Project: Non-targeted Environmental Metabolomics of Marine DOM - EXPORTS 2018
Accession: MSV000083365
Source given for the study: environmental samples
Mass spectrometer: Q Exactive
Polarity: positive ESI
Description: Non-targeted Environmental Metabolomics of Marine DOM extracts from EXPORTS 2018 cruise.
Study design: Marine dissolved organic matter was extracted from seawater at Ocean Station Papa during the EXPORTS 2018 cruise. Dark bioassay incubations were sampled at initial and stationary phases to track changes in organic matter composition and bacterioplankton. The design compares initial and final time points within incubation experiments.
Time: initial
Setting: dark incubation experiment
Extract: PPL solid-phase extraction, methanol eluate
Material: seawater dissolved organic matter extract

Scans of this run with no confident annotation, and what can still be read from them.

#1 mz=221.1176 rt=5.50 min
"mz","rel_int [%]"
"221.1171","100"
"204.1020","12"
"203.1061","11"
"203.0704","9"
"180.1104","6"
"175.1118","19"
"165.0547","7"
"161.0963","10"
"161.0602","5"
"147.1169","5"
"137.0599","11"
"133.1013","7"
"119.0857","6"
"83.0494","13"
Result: C13H17O3+; most likely C13H16O3 as [M+H]+. No structure assigned.
Peak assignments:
221.1171 precursor
203.1061 C13H15O2+
175.1118 C12H15O+
165.0547 C9H9O3+
161.0963 C11H13O+
161.0602 C10H9O2+
147.1169 C11H15+
137.0599 C8H9O2+
133.1013 C10H13+
119.0857 C9H11+
83.0494 C5H7O+

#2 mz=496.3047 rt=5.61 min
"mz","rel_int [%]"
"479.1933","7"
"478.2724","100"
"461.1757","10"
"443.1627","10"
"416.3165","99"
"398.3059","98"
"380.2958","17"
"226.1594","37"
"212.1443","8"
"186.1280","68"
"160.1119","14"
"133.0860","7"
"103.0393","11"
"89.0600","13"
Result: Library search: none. Tentative formulas, best first: C30H42NO5+ (81% of fragment height). Low-mass fragments fit 160.1119 C11H14N+, 133.0860 C6H13O3+, 103.0393 C4H7O3+, 89.0600 C4H9O2+.

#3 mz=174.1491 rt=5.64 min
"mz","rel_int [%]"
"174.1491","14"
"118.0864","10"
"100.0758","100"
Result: C9H20NO2+; most likely C9H19NO2 as [M+H]+. No structure assigned.
Peak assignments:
174.1491 precursor
118.0864 C5H12NO2+
100.0758 C5H10NO+

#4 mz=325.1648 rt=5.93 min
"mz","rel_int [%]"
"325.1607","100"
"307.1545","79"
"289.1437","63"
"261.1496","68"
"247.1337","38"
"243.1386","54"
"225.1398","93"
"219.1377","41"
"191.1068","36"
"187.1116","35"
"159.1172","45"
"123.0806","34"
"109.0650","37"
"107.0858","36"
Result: C17H25O6+; most likely C17H24O6 as [M+H]+. No structure assigned.
Peak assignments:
307.1545 C17H23O5+
289.1437 C17H21O4+
261.1496 C16H21O3+
247.1337 C15H19O3+
243.1386 C16H19O2+
219.1377 C14H19O2+
191.1068 C12H15O2+
187.1116 C13H15O+
159.1172 C12H15+
109.0650 C7H9O+
107.0858 C8H11+

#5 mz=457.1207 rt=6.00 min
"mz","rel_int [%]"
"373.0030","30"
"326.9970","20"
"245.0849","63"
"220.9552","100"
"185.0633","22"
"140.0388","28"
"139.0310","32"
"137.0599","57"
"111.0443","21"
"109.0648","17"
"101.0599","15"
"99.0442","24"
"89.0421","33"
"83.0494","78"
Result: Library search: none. Tentative formulas, best first: C17H31O8P2S+ (84% of fragment height). Low-mass fragments fit 137.0599 C8H9O2+, 111.0443 C6H7O2+, 109.0648 C7H9O+, 101.0599 C5H9O2+, 99.0442 C5H7O2+, 83.0494 C5H7O+.

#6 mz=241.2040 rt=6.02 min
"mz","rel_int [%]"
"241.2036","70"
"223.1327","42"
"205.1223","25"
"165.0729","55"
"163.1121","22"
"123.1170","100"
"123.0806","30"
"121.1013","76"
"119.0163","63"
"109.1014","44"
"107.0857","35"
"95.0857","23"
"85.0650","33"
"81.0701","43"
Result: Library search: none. No confident formula.

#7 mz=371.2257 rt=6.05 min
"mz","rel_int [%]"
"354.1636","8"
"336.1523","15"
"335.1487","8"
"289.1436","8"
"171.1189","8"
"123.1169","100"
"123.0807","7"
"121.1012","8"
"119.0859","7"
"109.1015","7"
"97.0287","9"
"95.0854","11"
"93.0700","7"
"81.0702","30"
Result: Ion formula probably C20H35O4S+.
Peak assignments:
123.1169 C9H15+
121.1012 C9H13+
119.0859 C9H11+
109.1015 C8H13+
97.0287 C5H5O2+
95.0854 C7H11+
93.0700 C7H9+
81.0702 C6H9+

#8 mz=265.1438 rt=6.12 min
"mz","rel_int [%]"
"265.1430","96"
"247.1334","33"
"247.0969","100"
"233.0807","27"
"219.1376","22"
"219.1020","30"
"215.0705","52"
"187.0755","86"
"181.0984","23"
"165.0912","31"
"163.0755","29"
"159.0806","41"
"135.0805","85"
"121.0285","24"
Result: C15H21O4+; most likely C15H20O4 as [M+H]+. No structure assigned.
Peak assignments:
265.1430 precursor
247.1334 C15H19O3+
219.1376 C14H19O2+
219.1020 C13H15O3+
187.0755 C12H11O2+
165.0912 C10H13O2+
163.0755 C10H11O2+
159.0806 C11H11O+
135.0805 C9H11O+
121.0285 C7H5O2+

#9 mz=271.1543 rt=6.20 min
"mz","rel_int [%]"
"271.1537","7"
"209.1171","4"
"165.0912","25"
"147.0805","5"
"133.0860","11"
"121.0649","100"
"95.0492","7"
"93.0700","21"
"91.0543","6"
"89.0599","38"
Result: Likely 2-[2-[2-(2-phenoxyethoxy)ethoxy]ethoxy]ethanol, OCCOCCOCCOCCOc1ccccc1 (C14H22O5, [M+H]+).
Peak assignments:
271.1537 precursor
209.1171 C12H17O3+ from *CCOCCOCCOc1ccccc1
165.0912 C10H13O2+ from *CCOCCOc1ccccc1
147.0805 C10H11O+
133.0860 C6H13O3+ from *CCOCCOCCO
121.0649 C8H9O+ from *CCOc1ccccc1
95.0492 C6H7O+ from *Oc1ccccc1
93.0700 C7H9+
91.0543 C7H7+
89.0599 C4H9O2+ from *CCOCCO
Chance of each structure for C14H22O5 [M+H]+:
2-[2-[2-(2-phenoxyethoxy)ethoxy]ethoxy]ethanol, OCCOCCOCCOCCOc1ccccc1, p=0.76
something else, p=0.24

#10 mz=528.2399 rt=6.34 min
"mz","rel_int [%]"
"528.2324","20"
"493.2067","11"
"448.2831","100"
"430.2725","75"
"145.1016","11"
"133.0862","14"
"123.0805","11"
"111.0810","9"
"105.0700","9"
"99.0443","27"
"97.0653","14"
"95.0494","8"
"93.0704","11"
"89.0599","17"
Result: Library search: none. Tentative formulas, best first: C27H39NNaO6S+ (92% of fragment height). Precursor loses SO3 to 448.2831. Low-mass fragments fit 145.1016 C11H13+, 133.0862 C6H13O3+, 111.0810 C7H11O+, 105.0700 C8H9+, 99.0443 C5H7O2+, 97.0653 C6H9O+, 95.0494 C6H7O+, 93.0704 C7H9+, 89.0599 C4H9O2+.

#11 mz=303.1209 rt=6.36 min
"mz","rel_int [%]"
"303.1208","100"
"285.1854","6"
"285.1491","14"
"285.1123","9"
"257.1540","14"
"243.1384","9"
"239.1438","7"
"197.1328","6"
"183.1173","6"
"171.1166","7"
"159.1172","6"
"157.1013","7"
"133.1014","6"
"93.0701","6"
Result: C15H20NaO5+; most likely C15H20O5 as [M+Na]+. No structure assigned.
Peak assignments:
303.1208 precursor
183.1173 C14H15+
171.1166 C13H15+
159.1172 C12H15+
157.1013 C12H13+
133.1014 C10H13+
93.0701 C7H9+

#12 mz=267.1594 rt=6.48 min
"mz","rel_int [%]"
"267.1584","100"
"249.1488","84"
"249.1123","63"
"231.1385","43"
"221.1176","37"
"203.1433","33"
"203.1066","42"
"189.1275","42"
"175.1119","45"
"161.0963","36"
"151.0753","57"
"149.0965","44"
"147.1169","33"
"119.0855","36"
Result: C15H23O4+; most likely C15H22O4 as [M+H]+. No structure assigned.
Peak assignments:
267.1584 precursor
249.1488 C15H21O3+
231.1385 C15H19O2+
221.1176 C13H17O3+
203.1433 C14H19O+
203.1066 C13H15O2+
189.1275 C13H17O+
175.1119 C12H15O+
161.0963 C11H13O+
151.0753 C9H11O2+
149.0965 C10H13O+
147.1169 C11H15+
119.0855 C9H11+

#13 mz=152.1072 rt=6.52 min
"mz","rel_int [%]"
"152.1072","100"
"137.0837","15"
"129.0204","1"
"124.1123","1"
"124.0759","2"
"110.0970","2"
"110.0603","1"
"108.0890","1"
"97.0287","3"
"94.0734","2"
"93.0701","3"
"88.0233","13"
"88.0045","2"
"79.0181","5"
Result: C9H14NO+; most likely C9H13NO as [M+H]+. No structure assigned.
Peak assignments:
152.1072 precursor
137.0837 C8H11NO+•
124.1123 C8H14N+
124.0759 C7H10NO+
110.0970 C7H12N+
110.0603 C6H8NO+
93.0701 C7H9+
79.0181 C5H3O+

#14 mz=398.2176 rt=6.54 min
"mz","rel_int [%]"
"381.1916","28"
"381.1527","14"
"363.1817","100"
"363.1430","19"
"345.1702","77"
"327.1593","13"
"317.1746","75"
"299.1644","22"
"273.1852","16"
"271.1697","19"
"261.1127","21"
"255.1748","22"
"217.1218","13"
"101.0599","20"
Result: C20H32NO7+; most likely C20H28O7 as [M+NH4]+. No structure assigned.
Peak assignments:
381.1916 C20H29O7+
345.1702 C20H25O5+
327.1593 C20H23O4+
317.1746 C19H25O4+
299.1644 C19H23O3+
273.1852 C18H25O2+
271.1697 C18H23O2+
255.1748 C18H23O+
217.1218 C14H17O2+
101.0599 C5H9O2+

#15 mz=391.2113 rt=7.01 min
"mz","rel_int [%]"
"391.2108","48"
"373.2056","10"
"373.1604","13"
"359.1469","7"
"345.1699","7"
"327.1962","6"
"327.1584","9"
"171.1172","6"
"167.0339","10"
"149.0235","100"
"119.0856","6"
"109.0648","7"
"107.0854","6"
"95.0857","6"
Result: C22H31O6+; most likely C22H30O6 as [M+H]+. No structure assigned.
Peak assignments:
391.2108 precursor
345.1699 C20H25O5+
327.1962 C21H27O3+
327.1584 C20H23O4+
171.1172 C13H15+
167.0339 C8H7O4+
149.0235 C8H5O3+
119.0856 C9H11+
109.0648 C7H9O+
107.0854 C8H11+
95.0857 C7H11+

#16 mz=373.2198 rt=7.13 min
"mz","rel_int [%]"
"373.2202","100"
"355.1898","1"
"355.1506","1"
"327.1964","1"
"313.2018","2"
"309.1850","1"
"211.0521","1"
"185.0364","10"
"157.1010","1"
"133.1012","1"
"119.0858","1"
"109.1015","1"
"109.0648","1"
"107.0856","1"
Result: Ion formula probably C17H34NaO7+. Another ion of the same compound would help confirm this.

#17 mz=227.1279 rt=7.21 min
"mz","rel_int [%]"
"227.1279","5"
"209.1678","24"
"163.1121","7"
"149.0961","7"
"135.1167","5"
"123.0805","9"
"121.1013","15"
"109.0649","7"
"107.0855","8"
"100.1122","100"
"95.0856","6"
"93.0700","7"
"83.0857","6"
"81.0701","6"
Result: C12H19O4+; most likely C12H18O4 as [M+H]+. No structure assigned. Much of the strong signal is not assigned to this ion.

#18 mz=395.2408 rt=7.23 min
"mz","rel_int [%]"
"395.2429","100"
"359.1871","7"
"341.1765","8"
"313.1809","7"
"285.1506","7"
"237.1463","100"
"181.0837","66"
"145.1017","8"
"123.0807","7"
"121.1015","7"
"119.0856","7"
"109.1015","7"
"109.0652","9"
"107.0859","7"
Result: Ion formula probably C20H36NaO6+.
Peak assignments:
395.2429 precursor
237.1463 C12H22NaO3+
181.0837 C8H14NaO3+
145.1017 C11H13+
121.1015 C9H13+
119.0856 C9H11+
109.1015 C8H13+
109.0652 C7H9O+
107.0859 C8H11+

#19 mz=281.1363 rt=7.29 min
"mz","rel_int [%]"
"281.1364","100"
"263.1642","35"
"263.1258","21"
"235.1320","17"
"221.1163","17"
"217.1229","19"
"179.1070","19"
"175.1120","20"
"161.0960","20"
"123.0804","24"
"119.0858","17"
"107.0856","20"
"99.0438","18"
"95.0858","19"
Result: Composition C13H22NaO5+; not identified further. Another ion of the same compound would help confirm this.
Peak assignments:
281.1364 precursor
263.1258 C13H20NaO4+
179.1070 C11H15O2+
175.1120 C12H15O+
161.0960 C11H13O+
119.0858 C9H11+
107.0856 C8H11+
99.0438 C5H7O2+
95.0858 C7H11+

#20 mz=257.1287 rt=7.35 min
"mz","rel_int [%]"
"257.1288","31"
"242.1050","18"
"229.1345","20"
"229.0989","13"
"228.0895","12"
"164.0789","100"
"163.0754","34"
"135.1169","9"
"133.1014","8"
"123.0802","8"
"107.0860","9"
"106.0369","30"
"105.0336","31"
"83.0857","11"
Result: Composition C15H17N2O2+; not identified further.

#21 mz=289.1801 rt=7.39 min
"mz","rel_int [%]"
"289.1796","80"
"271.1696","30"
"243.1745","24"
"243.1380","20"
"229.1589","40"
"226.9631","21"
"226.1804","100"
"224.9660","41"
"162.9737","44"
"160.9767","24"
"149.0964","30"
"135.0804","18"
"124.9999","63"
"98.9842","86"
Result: Ion formula probably C18H25O3+.
Peak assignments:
289.1796 precursor
271.1696 C18H23O2+
243.1745 C17H23O+
243.1380 C16H19O2+
229.1589 C16H21O+
149.0964 C10H13O+
135.0804 C9H11O+

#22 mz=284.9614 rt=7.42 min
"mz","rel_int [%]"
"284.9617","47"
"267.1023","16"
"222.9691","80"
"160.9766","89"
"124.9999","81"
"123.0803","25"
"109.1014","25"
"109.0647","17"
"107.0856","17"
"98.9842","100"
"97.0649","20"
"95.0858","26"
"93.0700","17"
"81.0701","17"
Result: Tentatively Tris(2-chloroethyl) phosphate, O=P(OCCCl)(OCCCl)OCCCl or a related isomer (C6H12Cl3O4P, [M+H]+).
Peak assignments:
284.9617 precursor
97.0649 C6H9O+
81.0701 C6H9+
Chance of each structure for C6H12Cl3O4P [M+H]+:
Tris(2-chloroethyl) phosphate, O=P(OCCCl)(OCCCl)OCCCl, p=0.17
something else, p=0.83

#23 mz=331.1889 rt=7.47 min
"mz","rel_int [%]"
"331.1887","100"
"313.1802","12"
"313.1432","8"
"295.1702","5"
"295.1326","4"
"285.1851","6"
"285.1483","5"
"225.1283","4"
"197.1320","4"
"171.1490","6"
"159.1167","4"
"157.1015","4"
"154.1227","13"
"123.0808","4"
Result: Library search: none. No confident formula. Low-mass fragments fit 171.1490 C9H19N2O+, 159.1167 C12H15+, 157.1015 C12H13+, 154.1227 C9H16NO+.

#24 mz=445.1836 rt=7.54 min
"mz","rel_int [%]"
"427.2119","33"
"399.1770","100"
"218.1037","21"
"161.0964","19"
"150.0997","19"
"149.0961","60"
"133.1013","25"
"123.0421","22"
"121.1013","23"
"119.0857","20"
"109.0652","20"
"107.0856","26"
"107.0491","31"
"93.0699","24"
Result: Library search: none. No confident formula. Precursor loses CH2O2 to 399.1770. Low-mass fragments fit 149.0961 C10H13O+, 133.1013 C10H13+, 121.1013 C9H13+, 119.0857 C9H11+, 109.0652 C7H9O+, 107.0856 C8H11+, 107.0491 C7H7O+, 93.0699 C7H9+.

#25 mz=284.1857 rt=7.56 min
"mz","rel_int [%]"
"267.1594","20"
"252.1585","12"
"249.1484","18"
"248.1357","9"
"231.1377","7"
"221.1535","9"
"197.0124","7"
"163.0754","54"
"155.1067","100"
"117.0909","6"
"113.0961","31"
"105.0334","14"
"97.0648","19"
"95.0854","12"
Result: C15H26NO4+; most likely C15H22O4 as [M+NH4]+. No structure assigned.
Peak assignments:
267.1594 C15H23O4+
249.1484 C15H21O3+
231.1377 C15H19O2+
221.1535 C14H21O2+
155.1067 C9H15O2+
117.0909 C6H13O2+
113.0961 C7H13O+
105.0334 C7H5O+
97.0648 C6H9O+
95.0854 C7H11+

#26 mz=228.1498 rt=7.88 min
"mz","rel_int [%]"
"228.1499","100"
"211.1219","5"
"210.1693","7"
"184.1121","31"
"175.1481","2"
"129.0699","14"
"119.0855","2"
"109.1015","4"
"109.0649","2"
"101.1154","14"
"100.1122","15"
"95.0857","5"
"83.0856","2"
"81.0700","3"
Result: C14H18N3+; most likely C14H17N3 as [M+H]+. No structure assigned.
Peak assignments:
228.1499 precursor
184.1121 C13H14N+
129.0699 C10H9+
119.0855 C9H11+
109.1015 C8H13+
100.1122 C6H14N+
95.0857 C7H11+
83.0856 C6H11+
81.0700 C6H9+

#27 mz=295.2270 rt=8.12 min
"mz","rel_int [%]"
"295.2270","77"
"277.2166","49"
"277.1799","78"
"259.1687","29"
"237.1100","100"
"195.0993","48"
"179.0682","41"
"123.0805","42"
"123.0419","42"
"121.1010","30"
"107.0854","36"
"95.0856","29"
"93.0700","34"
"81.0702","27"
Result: Composition C18H31O3+; not identified further.
Peak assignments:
295.2270 precursor
277.2166 C18H29O2+
121.1010 C9H13+
107.0854 C8H11+
95.0856 C7H11+
93.0700 C7H9+
81.0702 C6H9+

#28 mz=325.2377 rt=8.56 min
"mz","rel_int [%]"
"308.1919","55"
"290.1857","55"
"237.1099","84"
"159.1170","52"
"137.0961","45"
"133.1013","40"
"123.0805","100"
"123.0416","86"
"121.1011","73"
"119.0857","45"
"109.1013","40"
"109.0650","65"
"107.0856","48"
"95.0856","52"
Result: C19H33O4+; most likely C19H32O4 as [M+H]+. No structure assigned.
Peak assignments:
159.1170 C12H15+
137.0961 C9H13O+
133.1013 C10H13+
121.1011 C9H13+
119.0857 C9H11+
109.1013 C8H13+
109.0650 C7H9O+
107.0856 C8H11+
95.0856 C7H11+

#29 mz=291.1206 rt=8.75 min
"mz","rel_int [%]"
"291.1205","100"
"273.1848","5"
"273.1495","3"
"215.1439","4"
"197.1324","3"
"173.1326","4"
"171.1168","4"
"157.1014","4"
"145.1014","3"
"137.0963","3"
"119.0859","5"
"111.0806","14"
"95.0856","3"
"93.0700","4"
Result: Ion formula probably C14H20NaO5+. Another ion of the same compound would help confirm this.
Peak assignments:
291.1205 precursor
173.1326 C13H17+
171.1168 C13H15+
157.1014 C12H13+
145.1014 C11H13+
137.0963 C9H13O+
119.0859 C9H11+
111.0806 C7H11O+
95.0856 C7H11+
93.0700 C7H9+
